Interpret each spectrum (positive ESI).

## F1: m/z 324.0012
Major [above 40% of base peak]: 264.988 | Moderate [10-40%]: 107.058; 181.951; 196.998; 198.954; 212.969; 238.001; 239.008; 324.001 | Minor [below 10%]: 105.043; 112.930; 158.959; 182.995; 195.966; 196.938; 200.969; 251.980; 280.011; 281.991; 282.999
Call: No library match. Candidate ion formulas, none certain: C10H11ClF3KNO3+ (85% of fragment height). Neutral losses: C3H2O3 to 238.001. Observed at 708 s.

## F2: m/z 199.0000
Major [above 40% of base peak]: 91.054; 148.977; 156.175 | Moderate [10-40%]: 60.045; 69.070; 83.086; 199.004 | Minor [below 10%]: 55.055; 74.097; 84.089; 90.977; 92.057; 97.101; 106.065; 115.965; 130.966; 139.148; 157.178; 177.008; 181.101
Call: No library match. Formula: undetermined. Observed at 708 s.

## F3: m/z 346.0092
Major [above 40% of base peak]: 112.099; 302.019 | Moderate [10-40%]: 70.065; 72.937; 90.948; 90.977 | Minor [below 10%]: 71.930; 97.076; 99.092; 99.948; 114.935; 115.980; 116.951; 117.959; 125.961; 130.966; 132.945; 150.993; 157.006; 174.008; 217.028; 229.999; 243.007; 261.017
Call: Reads as iron adduct ion (FeC10H14N2O8+). Confidence 0.56. Observed at 708 s.

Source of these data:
Organism or sample type: Rattus norvegicus
Mass spectrometer: Q Exactive
Preparation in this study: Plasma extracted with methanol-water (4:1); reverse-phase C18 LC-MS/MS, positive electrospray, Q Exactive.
Sample metadata: treatment: control diet; time: day 60; latitude and longitude as deposited: 40.10 N, 102.50 W; material: blood plasma; strain: Sprague-Dawley; method: C18 reverse phase, positive mode, Q Exactive; extract: methanol-water (4:1); light cycle: circadian disruption
Title: ONR Primary - Rat - plasma
